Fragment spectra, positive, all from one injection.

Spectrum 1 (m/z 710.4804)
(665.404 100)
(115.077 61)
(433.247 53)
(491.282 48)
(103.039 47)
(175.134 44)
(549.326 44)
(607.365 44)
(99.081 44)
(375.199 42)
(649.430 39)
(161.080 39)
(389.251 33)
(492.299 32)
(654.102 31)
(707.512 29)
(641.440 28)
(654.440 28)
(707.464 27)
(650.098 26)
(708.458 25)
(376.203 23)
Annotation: Low-mass fragments fit 103.039 C4H7O3+, 99.081 C6H11O+. Formula: undetermined. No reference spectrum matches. RT 513 s.

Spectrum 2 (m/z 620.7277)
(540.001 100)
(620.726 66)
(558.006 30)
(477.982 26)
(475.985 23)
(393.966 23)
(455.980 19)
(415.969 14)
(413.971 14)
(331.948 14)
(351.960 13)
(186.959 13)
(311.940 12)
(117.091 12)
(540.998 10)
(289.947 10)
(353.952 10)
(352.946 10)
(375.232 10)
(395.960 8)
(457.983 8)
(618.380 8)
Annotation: Likely inorganic or metal-containing ion. RT 515 s.

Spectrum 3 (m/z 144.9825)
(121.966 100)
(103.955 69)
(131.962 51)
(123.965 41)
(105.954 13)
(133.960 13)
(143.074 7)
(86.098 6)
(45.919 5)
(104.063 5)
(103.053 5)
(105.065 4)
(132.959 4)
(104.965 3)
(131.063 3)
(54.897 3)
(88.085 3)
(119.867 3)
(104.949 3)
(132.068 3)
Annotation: Likely inorganic or metal-containing ion. RT 841 s.

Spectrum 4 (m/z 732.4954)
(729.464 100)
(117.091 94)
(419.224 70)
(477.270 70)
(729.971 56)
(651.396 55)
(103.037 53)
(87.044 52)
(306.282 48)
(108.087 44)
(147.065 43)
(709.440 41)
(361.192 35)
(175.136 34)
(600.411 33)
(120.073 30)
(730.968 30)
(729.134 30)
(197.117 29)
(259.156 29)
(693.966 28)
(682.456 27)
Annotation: Low-mass fragments fit 117.091 C6H13O2+, 87.044 C4H7O2+. Formula: undetermined. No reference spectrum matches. RT 512 s.

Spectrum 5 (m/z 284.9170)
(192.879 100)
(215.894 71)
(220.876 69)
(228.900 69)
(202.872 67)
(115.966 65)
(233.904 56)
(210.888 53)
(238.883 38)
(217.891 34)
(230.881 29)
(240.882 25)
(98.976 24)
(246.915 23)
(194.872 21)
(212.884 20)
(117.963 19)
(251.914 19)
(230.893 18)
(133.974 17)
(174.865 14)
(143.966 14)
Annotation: Likely inorganic or metal-containing ion. A better scan would help confirm this. RT 804 s.

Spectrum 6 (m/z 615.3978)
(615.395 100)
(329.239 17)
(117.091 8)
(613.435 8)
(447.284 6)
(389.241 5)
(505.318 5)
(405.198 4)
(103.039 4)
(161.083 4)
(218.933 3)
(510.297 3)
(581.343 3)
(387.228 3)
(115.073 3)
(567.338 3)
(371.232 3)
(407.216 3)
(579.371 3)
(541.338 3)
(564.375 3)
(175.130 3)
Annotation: Low-mass fragments fit 117.091 C6H13O2+, 103.039 C4H7O3+. Formula: undetermined. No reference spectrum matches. RT 541 s.

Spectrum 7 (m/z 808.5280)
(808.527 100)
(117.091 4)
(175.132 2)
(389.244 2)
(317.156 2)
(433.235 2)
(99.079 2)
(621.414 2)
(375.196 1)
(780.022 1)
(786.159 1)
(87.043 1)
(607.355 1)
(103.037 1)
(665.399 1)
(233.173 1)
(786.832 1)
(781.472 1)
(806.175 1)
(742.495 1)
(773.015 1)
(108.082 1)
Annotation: Low-mass fragments fit 108.082 C7H10N+, 87.043 C4H7O2+. Formula: undetermined. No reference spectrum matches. RT 542 s.

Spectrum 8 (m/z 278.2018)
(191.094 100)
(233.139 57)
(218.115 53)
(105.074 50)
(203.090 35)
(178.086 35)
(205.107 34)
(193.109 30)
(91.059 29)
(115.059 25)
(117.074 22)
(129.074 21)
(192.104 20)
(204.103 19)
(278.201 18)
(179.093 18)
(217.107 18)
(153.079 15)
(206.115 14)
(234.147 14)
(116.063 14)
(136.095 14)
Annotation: Formula: undetermined. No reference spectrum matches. RT 758 s.

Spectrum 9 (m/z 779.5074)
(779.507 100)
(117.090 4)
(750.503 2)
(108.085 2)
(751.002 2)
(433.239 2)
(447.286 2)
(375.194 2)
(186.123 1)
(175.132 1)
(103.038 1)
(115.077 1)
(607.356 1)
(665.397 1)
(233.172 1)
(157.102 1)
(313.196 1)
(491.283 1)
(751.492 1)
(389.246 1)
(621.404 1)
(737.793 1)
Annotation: Low-mass fragments fit 103.038 C4H7O3+. Formula: undetermined. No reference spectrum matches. RT 532 s.

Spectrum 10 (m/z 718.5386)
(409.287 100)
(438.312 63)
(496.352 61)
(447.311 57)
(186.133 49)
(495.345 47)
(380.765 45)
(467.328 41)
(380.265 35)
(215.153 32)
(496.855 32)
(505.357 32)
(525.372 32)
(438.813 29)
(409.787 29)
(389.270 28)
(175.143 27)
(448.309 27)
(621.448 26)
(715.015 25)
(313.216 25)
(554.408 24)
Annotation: Tentative composition C39H77NO8P+. A better scan would help confirm this. RT 690 s.

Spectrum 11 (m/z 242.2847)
(142.159 100) C9H20N+
(242.285 85) C16H36N+ (precursor)
(186.222 49) C12H28N+
(100.112 32) C6H14N+
(184.207 22)
(130.159 12) C8H20N+
(143.161 9)
(128.146 8)
(187.224 7)
(185.206 6)
(101.114 6)
Annotation: Composition C16H36N+; not identified further. Likely class: Organonitrogen compounds. A better scan would help confirm this. RT 841 s.

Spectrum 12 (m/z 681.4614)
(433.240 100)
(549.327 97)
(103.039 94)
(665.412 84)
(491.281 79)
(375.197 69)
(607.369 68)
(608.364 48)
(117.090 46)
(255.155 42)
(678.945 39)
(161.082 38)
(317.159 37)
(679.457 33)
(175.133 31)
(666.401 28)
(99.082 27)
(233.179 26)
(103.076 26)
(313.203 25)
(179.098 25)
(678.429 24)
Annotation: Low-mass fragments fit 103.076 C5H11O2+, 103.039 C4H7O3+. Formula: undetermined. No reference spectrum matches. RT 500 s.

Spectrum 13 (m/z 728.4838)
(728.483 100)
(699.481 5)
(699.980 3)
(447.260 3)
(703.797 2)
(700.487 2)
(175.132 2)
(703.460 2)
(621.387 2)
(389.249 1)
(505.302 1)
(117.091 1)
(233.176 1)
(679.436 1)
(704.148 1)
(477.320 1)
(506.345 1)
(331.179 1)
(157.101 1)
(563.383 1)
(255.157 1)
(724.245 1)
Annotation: Losses from the precursor: CO to 700.487. Low-mass fragments fit 157.101 C12H13+, 117.091 C6H13O2+. Formula: undetermined. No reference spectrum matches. RT 527 s.

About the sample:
Source: Mus musculus
Instrument: maXis
Study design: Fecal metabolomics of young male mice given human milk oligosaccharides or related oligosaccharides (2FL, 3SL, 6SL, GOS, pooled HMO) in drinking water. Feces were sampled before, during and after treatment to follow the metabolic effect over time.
This injection: material: feces; method: C18 reverse phase, positive ESI LC-MS/MS; treatment: 6SL in drinking water; treatment stage: Treatment; time: day of treatment: d3
Keywords: Metabolomics
